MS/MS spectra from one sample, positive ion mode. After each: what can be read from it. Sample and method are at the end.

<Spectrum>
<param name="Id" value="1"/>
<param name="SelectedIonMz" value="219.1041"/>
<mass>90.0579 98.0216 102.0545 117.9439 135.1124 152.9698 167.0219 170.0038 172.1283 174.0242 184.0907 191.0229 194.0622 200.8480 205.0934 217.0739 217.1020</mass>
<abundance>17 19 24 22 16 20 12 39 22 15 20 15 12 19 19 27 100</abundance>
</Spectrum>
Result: No annotation. Retention time: 0.9 min.

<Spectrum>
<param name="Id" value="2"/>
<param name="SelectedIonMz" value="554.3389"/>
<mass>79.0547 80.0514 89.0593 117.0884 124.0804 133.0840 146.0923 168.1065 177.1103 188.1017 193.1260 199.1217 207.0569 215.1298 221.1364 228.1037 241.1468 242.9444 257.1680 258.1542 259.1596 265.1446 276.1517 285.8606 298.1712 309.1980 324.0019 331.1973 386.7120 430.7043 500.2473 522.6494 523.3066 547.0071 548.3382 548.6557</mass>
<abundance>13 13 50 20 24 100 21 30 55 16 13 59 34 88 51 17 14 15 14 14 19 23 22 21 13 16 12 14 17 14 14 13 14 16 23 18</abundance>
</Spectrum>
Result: Low-mass fragments fit 89.0593 C4H9O2+, 79.0547 C6H7+. Retention time: 3.8 min.

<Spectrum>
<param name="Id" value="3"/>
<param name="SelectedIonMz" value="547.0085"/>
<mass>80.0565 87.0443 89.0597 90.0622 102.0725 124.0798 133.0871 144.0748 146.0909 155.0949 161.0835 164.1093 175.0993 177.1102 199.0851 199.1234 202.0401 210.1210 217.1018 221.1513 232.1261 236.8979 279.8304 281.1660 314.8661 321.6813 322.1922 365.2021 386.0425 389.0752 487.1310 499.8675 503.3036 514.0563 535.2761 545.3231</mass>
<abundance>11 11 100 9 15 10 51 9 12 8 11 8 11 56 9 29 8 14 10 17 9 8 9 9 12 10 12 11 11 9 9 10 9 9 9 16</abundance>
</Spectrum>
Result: Low-mass fragments fit 89.0597 C4H9O2+, 87.0443 C4H7O2+. Retention time: 3.8 min.

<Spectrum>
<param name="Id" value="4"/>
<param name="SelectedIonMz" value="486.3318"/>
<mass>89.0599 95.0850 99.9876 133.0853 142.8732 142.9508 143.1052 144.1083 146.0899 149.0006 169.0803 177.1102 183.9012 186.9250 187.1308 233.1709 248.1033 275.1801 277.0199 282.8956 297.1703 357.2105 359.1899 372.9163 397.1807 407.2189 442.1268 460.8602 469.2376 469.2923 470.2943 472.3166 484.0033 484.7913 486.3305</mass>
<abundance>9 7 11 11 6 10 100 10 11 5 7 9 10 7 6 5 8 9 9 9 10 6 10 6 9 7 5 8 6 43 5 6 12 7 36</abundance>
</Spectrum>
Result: Low-mass fragments fit 95.0850 C7H11+, 89.0599 C4H9O2+. Retention time: 4.3 min.

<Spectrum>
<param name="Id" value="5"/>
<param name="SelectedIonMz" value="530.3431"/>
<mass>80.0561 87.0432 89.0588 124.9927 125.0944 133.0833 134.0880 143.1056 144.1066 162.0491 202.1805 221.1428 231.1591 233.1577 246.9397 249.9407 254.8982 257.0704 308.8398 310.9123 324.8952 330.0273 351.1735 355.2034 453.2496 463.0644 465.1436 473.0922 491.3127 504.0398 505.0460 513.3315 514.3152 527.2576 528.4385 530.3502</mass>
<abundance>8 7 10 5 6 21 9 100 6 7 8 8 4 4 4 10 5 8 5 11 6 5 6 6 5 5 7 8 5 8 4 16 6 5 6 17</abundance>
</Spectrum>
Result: Low-mass fragments fit 89.0588 C4H9O2+, 87.0432 C4H7O2+. Retention time: 4.3 min.

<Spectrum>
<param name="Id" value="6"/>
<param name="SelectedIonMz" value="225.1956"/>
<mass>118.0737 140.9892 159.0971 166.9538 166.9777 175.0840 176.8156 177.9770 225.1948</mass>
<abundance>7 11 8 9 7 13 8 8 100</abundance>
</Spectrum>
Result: Ion formula probably C13H25N2O+. This scan alone may not settle the call. Retention time: 4.5 min.

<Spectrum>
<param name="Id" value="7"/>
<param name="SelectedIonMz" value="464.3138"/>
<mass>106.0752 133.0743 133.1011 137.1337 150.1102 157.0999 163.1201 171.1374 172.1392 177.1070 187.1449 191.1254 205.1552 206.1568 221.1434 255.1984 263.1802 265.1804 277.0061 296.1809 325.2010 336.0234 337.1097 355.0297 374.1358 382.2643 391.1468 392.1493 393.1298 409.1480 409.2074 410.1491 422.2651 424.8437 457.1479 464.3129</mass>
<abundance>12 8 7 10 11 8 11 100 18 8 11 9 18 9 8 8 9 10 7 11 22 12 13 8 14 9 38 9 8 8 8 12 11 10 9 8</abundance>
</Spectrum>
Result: Losses from the precursor: C3H6 to 422.2651. Low-mass fragments fit 133.1011 C10H13+. Retention time: 5.1 min.

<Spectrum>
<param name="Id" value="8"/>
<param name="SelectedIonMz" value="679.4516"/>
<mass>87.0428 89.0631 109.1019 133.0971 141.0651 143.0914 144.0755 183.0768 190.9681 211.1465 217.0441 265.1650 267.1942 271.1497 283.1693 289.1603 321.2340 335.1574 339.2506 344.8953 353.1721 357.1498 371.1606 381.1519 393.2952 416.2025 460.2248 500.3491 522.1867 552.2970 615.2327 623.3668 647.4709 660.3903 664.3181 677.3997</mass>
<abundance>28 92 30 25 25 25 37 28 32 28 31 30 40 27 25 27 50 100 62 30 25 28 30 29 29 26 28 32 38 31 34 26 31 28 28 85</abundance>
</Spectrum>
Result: Low-mass fragments fit 144.0755 C5H10N3O2+, 141.0651 C6H9N2O2+, 109.1019 C8H13+. Retention time: 5.3 min.

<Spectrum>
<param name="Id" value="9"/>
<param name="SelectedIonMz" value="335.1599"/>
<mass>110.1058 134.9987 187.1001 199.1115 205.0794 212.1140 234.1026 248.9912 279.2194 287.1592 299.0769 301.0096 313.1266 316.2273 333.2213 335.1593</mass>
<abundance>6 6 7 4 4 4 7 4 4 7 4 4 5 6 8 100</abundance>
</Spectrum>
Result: Ion formula probably C20H24NaO3+. Another ion of the same compound would help confirm this. Retention time: 5.3 min.

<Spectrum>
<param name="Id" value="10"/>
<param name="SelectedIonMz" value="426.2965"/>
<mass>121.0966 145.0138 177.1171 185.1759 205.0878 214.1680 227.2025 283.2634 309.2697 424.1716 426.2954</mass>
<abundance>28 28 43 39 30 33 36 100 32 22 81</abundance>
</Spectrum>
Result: Tentatively Phe-C16:0, CCCCCCCCCCCCCCCC(=O)NC(Cc1ccccc1)C(=O)O or a related isomer (C25H41NO3, [M+Na]+). Another ion of the same compound would help confirm this. Retention time: 7.5 min.
Fragment ions: 145.0138: C6H4NNaO2+•; 283.2634: C18H35O2+ (C7H6NNaO lost); 426.2954: C25H41NNaO3+ precursor

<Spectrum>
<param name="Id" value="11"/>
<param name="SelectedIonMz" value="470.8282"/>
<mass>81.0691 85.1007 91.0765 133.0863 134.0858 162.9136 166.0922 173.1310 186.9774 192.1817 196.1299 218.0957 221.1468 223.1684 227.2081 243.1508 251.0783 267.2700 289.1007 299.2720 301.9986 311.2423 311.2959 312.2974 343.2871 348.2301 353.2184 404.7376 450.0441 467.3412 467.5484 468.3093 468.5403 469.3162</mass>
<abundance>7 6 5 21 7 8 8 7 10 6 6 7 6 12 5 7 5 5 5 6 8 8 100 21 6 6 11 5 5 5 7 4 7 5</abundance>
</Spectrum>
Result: Low-mass fragments fit 133.0863 C6H13O3+, 85.1007 C6H13+, 81.0691 C6H9+. Retention time: 8.0 min.

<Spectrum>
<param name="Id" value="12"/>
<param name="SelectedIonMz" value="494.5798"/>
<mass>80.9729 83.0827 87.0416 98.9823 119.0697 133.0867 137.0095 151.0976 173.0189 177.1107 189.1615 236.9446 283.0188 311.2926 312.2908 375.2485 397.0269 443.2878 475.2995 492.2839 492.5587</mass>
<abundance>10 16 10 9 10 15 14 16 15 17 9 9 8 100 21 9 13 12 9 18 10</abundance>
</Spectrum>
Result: Low-mass fragments fit 133.0867 C6H13O3+, 119.0697 C5H11O3+. Retention time: 8.1 min.

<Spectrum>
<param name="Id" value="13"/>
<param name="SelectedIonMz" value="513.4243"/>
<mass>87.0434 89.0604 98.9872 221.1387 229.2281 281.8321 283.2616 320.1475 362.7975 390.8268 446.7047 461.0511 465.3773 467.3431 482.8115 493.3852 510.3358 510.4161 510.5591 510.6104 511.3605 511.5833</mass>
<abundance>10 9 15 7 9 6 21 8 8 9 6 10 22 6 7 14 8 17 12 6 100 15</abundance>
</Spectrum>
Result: Low-mass fragments fit 89.0604 C4H9O2+, 87.0434 C4H7O2+. Retention time: 8.5 min.

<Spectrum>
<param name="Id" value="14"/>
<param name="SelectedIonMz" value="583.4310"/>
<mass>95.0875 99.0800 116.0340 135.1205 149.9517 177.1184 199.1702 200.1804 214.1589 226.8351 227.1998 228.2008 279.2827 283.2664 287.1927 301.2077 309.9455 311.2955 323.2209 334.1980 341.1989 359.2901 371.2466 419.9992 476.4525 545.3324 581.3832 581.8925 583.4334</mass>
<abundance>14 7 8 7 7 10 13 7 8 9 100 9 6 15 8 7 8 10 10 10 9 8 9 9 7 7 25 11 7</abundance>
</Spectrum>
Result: Tentatively 2-[2-[2-(2-dodecoxyethoxy)ethoxy]ethoxy]ethyl dodecanoate, CCCCCCCCCCCCOCCOCCOCCOCCOC(=O)CCCCCCCCCCC or a related isomer (C32H64O6, [M+K]+). This scan alone may not settle the call. Retention time: 8.7 min.
Fragment ions: 99.0800: C6H11O+; 227.1998: C14H27O2+; 311.2955: C20H39O2+; 583.4334: C32H64KO6+ precursor
Candidates for C32H64O6 [M+K]+, with the chance of each: 2-[2-[2-(2-dodecoxyethoxy)ethoxy]ethoxy]ethyl dodecanoate, CCCCCCCCCCCCOCCOCCOCCOCCOC(=O)CCCCCCCCCCC, p=0.68; not listed, p=0.32

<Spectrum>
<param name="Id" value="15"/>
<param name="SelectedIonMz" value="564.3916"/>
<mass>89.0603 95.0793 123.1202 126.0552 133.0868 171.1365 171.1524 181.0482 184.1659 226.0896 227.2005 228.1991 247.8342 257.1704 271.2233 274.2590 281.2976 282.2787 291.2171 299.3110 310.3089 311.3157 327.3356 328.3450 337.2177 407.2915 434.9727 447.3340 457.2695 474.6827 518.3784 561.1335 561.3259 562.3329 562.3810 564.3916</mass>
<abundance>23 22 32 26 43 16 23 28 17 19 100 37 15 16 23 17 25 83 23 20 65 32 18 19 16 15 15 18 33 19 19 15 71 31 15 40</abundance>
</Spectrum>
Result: Low-mass fragments fit 126.0552 C6H8NO2+, 89.0603 C4H9O2+. Retention time: 8.7 min.

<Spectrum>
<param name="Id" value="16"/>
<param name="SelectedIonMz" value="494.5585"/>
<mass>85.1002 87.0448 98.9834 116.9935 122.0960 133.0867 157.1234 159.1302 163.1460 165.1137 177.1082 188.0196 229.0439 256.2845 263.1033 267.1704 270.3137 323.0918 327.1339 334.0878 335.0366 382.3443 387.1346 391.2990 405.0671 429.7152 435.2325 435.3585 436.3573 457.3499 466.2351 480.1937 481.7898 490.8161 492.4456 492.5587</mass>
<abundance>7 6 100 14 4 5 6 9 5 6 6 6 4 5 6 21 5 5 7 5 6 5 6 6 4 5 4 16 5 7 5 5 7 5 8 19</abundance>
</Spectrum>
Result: Low-mass fragments fit 87.0448 C4H7O2+, 85.1002 C6H13+. Retention time: 9.0 min.

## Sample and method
Species: Homo sapiens
Acquired on: maXis impact HD
Preparation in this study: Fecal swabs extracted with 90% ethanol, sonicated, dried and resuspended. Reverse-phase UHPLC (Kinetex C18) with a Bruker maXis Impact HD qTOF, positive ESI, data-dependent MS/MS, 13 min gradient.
Material: stool (fecal swab)
Extract: 90% ethanol-water
Method: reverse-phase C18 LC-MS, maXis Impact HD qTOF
Project: American Gut Phase 1 - Metabolomics
Keywords: human, stool, fecal, metabolome
